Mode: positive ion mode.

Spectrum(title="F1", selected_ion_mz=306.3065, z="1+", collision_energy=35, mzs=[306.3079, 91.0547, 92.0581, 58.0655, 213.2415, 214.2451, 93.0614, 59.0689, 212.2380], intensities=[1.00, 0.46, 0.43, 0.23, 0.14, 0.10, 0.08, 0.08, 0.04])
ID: By mass alone: 91.0547 C7H7+, 58.0655 C3H8N+. Commonly read as 91.0547 (benzyl or tropylium), though other structures fit. RT 9.6 min.

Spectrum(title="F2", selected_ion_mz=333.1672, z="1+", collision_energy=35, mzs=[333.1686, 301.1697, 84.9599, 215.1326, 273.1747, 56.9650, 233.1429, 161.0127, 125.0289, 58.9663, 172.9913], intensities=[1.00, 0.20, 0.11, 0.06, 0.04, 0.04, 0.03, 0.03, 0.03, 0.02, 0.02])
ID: Ion formula C17H26NaO5+; adduct and structure open. This ion alone may not settle the call. RT 9.6 min.

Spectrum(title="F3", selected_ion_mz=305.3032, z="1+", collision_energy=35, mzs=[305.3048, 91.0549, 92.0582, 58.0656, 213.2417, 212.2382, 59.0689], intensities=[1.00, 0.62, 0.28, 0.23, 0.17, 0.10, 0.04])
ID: Benzododecinium, CCCCCCCCCCCC[N+](C)(C)Cc1ccccc1 or a close isomer (C21H38N, [M]+). Class: Benzene and substituted derivatives. The selected precursor is its M+1 isotope peak. Confidence 0.90. RT 9.6 min.

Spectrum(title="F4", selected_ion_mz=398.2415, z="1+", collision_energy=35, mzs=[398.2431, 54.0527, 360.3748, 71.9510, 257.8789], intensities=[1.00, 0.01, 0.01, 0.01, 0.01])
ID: Ion formula C21H33N3NaO3+; adduct and structure open. This ion alone may not settle the call. RT 9.6 min.

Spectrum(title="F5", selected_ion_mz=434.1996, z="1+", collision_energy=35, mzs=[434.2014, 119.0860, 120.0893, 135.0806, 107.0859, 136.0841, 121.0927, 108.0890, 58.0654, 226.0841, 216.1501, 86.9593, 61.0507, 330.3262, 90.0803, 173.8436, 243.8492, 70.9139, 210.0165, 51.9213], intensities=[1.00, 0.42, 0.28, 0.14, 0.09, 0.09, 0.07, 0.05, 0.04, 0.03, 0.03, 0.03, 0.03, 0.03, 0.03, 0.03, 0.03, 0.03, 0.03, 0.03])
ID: By mass alone: 135.0806 C9H11O+, 119.0860 C9H11+, 107.0859 C8H11+, 58.0654 C3H8N+. RT 9.6 min.

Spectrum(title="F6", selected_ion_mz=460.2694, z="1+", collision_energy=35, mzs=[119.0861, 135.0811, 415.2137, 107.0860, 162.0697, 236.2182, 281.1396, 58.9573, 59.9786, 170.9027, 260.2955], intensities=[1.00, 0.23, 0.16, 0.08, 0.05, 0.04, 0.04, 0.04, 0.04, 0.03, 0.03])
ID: Losses from the precursor: C2H7N to 415.2137. Formula candidates: C26H38NO6+ (score 0.85, explains 67%). Under C26H38NO6+: main product ions: 415.2137 C24H31O6+, 135.0811 C9H11O+, 119.0861 C9H11+, 107.0860 C8H11+. RT 9.7 min.

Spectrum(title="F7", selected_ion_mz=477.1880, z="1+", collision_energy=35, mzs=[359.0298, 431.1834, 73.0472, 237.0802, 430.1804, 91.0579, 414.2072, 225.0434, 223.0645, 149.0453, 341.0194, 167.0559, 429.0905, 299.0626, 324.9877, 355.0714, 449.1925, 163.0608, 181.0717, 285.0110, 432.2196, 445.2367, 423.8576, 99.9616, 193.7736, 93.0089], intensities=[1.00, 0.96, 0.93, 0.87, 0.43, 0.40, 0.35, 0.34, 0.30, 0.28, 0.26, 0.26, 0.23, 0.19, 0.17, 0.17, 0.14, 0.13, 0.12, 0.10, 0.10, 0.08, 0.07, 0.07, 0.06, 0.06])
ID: Likely siloxane background ion. Confidence 0.95. RT 9.5 min.

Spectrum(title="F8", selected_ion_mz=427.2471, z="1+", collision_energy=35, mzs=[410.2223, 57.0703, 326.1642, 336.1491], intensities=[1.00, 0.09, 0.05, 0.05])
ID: Losses from the precursor: NH3 to 410.2223. Formula candidates: C20H36N4O4P+ (score 0.54, explains 82%); C21H36ClN4O3+ (score 0.27, explains 74%); C25H32N4NaO+ (score 0.19, explains 73%). Under C20H36N4O4P+: fragments: 410.2223 C20H33N3O4P+, 326.1642 C15H25N3O3P+, 57.0703 C4H9+. RT 9.6 min.

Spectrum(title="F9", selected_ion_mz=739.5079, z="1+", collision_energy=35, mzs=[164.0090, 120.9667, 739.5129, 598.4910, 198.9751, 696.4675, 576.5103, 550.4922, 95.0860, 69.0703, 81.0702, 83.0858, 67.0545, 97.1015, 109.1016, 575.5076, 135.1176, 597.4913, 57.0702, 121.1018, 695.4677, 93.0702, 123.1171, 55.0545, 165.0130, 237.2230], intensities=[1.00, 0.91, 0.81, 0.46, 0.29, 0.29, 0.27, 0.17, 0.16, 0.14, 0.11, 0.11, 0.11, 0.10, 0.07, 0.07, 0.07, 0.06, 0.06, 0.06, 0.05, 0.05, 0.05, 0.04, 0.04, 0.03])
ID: Ion formula C39H74NNaO8P+; adduct and structure open. The selected precursor is its M+1 isotope peak. RT 9.7 min.

Spectrum(title="F10", selected_ion_mz=311.1853, z="1+", collision_energy=35, mzs=[209.1180, 237.1130, 57.0703, 255.1237, 153.0553, 111.0446, 293.1763, 181.1229, 191.1072, 83.0495, 311.1855, 125.0600, 109.0289], intensities=[1.00, 0.74, 0.20, 0.17, 0.13, 0.10, 0.09, 0.08, 0.08, 0.05, 0.05, 0.05, 0.03], label=["C12H17O3+", "C13H17O4+", "C4H9+", "C13H19O5+", "C8H9O3+", "C6H7O2+", "C17H25O4+", "C11H17O2+", "C12H15O2+", "C5H7O+", "C17H27O5+ precursor", "C7H9O2+", ""])
ID: Likely formula C17H26O5 ([M+H]+, ion C17H27O5+). Confidence 0.89. RT 9.6 min.

Spectrum(title="F11", selected_ion_mz=79.0214, collision_energy=35, mzs=[63.9981, 79.0217, 61.0111, 62.0187, 62.9901], intensities=[1.00, 0.91, 0.22, 0.05, 0.03], label=["", "C2H7OS+ precursor", "C2H5S+", "", ""])
ID: Best structure, with high confidence: Dimethyl sulfoxide, C[S+](C)[O-] (C2H6OS, [M+H]+). Confidence 0.90. RT 9.8 min.
Possible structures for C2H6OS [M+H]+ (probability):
Dimethyl sulfoxide, C[S+](C)[O-], p=0.90
none of these, p=0.10

Spectrum(title="F12", selected_ion_mz=295.1905, collision_energy=35, mzs=[221.1182, 85.0289, 57.0702, 101.0237, 175.1122, 193.1226, 139.1122, 133.1016, 239.1285, 295.1911, 203.1078, 165.0554, 83.0859, 73.0287, 137.0603, 55.0180, 121.1024, 119.0858, 76.0834, 88.9132, 79.0388, 73.0536], intensities=[1.00, 0.84, 0.52, 0.42, 0.33, 0.24, 0.21, 0.20, 0.19, 0.19, 0.15, 0.15, 0.14, 0.13, 0.13, 0.13, 0.10, 0.09, 0.09, 0.09, 0.09, 0.09], label=["C13H17O3+", "C4H5O2+", "C4H9+", "C4H5O3+", "C12H15O+", "C12H17O2+", "C9H15O+", "C10H13+", "C13H19O4+", "C17H27O4+ precursor", "", "C9H9O3+", "C6H11+", "C3H5O2+", "C8H9O2+", "C3H3O+", "C9H13+", "C9H11+", "", "", "C2H7O3+", ""])
ID: Likely formula C17H26O4 ([M+H]+, ion C17H27O4+). Confidence 0.87. RT 9.6 min.

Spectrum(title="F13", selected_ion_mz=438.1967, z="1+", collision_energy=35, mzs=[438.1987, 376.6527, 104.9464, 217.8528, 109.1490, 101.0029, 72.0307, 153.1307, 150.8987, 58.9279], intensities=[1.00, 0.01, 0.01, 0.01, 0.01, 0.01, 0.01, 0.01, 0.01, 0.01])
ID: Tentative composition C24H30NaO6+. The selected precursor is its M+1 isotope peak. RT 9.7 min.

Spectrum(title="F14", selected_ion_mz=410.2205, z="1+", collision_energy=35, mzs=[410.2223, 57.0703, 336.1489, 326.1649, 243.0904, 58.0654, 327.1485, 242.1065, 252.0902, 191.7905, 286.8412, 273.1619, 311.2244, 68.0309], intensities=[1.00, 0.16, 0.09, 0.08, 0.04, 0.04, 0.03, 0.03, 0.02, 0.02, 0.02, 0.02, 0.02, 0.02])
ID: Likely metal adduct ion. Confidence 0.51. RT 9.6 min.

Spectrum(title="F15", selected_ion_mz=317.1724, z="1+", collision_energy=35, mzs=[299.1630, 317.1737, 145.0354, 176.9848, 285.1915, 130.9797, 163.0461, 117.0404, 148.9899, 191.0041, 184.2025, 133.0182], intensities=[1.00, 0.45, 0.21, 0.14, 0.08, 0.06, 0.06, 0.04, 0.04, 0.04, 0.04, 0.04], label=["C17H24NaO3+", "C17H26NaO4+ precursor", "", "", "", "", "", "", "", "", "", ""])
ID: Likely formula C17H26O4 ([M+Na]+, ion C17H26NaO4+). This ion alone may not settle the call. Confidence 0.82. RT 9.6 min.

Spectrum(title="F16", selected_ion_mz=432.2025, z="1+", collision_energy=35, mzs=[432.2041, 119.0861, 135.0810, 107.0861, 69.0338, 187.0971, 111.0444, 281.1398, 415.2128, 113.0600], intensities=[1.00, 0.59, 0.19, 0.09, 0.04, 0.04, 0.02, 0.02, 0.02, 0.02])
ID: By mass alone: 135.0810 C9H11O+, 119.0861 C9H11+, 107.0861 C8H11+, 69.0338 C4H5O+. Formula candidates: C18H35NNaO7S+ (score 0.12, explains 83%). RT 9.6 min.

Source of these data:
Sample origin: Vibrio cholerae
Mass spectrometer: Thermo Fusion Orbitrap
Material: bacterial cells
Method: rp pos
Strain: N16961 background
This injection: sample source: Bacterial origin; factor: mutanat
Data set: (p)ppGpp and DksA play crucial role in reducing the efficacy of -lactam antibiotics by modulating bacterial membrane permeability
